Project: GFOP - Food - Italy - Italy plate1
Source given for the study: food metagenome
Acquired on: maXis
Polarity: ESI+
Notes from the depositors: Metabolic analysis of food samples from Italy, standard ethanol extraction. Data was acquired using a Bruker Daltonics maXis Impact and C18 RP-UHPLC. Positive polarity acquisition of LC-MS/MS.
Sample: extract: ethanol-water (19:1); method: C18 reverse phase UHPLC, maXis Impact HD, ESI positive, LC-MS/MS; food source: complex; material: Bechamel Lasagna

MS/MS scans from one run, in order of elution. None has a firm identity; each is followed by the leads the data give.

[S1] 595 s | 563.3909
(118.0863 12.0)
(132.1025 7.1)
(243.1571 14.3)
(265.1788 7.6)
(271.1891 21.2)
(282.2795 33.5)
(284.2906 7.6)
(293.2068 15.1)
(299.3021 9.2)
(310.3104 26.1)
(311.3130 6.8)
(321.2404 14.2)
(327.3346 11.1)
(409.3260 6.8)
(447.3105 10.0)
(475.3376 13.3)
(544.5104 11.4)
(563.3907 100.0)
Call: By mass alone: 118.0863 C5H12NO2+.

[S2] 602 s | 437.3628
(79.0534 6.6) (C6H7+)
(81.0701 7.7) (C6H9+)
(83.0839 8.4) (C6H11+)
(93.0688 12.7) (C7H9+)
(95.0848 17.3) (C7H11+)
(97.0998 18.4) (C7H13+)
(99.0798 28.1) (C6H11O+)
(107.0840 9.7) (C8H11+)
(109.0996 10.4) (C8H13+)
(121.0991 17.3) (C9H13+)
(123.1142 6.0)
(135.1156 28.1) (C10H15+)
(136.1201 6.3)
(150.1374 6.3)
(184.0717 7.4)
(247.2412 6.5) (C18H31+ (loss of C9H18O4))
(265.2508 14.7) (C18H33O+ (loss of C9H16O3))
(437.3621 100.0) (C27H49O4+ precursor)
Call: Best ion formula, uncertain: C27H49O4+.

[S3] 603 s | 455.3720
(83.0848 6.8) (C6H11+)
(93.0708 5.3)
(95.0846 5.9) (C7H11+)
(97.0654 6.4)
(99.0793 25.5) (C6H11O+)
(117.0900 13.6) (C6H13O2+)
(121.0996 8.3) (C9H13+)
(135.1164 8.5) (C10H15+)
(173.1160 100.0) (C9H17O3+)
(174.1190 18.1)
(227.1616 11.5) (C13H23O3+)
(247.2403 5.8) (C18H31+)
(265.2513 12.9) (C18H33O+ (loss of C9H18O4))
(285.2411 15.8) (C17H33O3+ (loss of C10H18O2))
(339.2876 67.7) (C21H39O3+ (loss of C6H12O2))
(340.2908 14.6)
(437.3616 15.3) (C27H49O4+ (loss of H2O))
(452.3470 8.3)
Call: Best ion formula, uncertain: C27H51O5+.

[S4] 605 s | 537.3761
(155.0673 7.4) (C6H12NaO3+)
(187.0946 7.9) (C9H15O4+)
(243.1590 7.4) (C13H23O4+)
(264.2665 3.8)
(282.2783 21.2)
(283.2829 4.0)
(299.3063 5.3)
(309.1654 5.5) (C15H26NaO5+)
(327.2500 4.3)
(355.2814 7.5)
(383.3144 24.6) (C23H43O4+ (loss of C6H11NaO3))
(384.3147 6.7)
(405.2975 9.8) (C23H42NaO4+ (loss of C6H12O3))
(411.3451 24.7) (C25H47O4+ (loss of C4H7NaO3))
(412.3477 9.0)
(433.3244 7.4)
(449.3210 5.6)
(537.3757 100.0) (C29H54NaO7+ precursor)
Call: Best ion formula, uncertain: C29H54NaO7+.

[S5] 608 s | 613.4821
(95.0844 9.1) (C7H11+)
(109.1017 6.9)
(121.1005 7.3) (C9H13+)
(133.0995 10.7) (C10H13+)
(135.1147 11.2) (C10H15+)
(147.1158 7.8) (C11H15+)
(149.1316 8.8) (C11H17+)
(159.1151 7.0) (C12H15+)
(173.1313 6.3) (C13H17+)
(259.2039 10.1) (C18H27O+)
(261.2191 21.8) (C18H29O+)
(333.2427 7.4)
(335.2582 32.4)
(336.2597 6.7)
(337.2718 11.5) (C21H37O3+)
(595.4724 15.4)
(596.4764 7.0)
(613.4825 100.0) (C39H65O5+ precursor)
Call: Composition C39H65O5+; not identified further. Likely class: Glycerolipids. Estimated probability 1.00.

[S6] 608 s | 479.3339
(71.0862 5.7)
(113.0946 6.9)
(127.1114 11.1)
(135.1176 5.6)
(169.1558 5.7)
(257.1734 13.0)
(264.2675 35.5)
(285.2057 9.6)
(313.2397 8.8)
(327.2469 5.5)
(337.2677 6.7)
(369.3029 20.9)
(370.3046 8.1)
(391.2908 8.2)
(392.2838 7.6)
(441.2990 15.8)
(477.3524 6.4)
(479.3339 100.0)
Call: By mass alone: 127.1114 C8H15O+, 71.0862 C5H11+.

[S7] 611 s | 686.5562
(184.0715 20.0)
(238.2515 8.7) (C16H32N+)
(250.2518 100.0) (C17H32N+)
(251.2549 21.0)
(252.2605 3.2)
(264.2664 15.0) (C18H34N+)
(268.2627 17.3) (C17H34NO+)
(282.2767 3.1)
(488.4841 5.4)
(506.4950 10.2)
(507.4960 7.0)
(668.5434 7.8) (C39H74NO7+ (loss of H2O))
(669.5518 4.5)
Call: Tentatively the lipid HexCer 33:1;O2 (C39H75NO8, [M+H]+). Estimated probability 0.56.

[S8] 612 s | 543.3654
(99.0811 4.1)
(109.1009 2.2) (C8H13+)
(121.0993 2.1) (C9H13+)
(243.1580 23.4) (C13H23O4+)
(244.1600 2.8)
(257.2049 1.9)
(261.2168 1.9) (C16H30NaO+)
(265.1424 7.0) (C15H21O4+)
(299.2230 2.1)
(301.2136 3.4)
(405.3003 10.0)
(406.3025 4.5)
(427.2812 6.1) (C25H40NaO4+ (loss of C6H12O2))
(433.3304 10.1) (C27H45O4+ (loss of C4H7NaO2))
(434.3349 7.1)
(455.3123 9.0)
(541.4170 2.1)
(543.3635 100.0) (C31H52NaO6+ precursor)
Call: Best ion formula, uncertain: C31H52NaO6+.
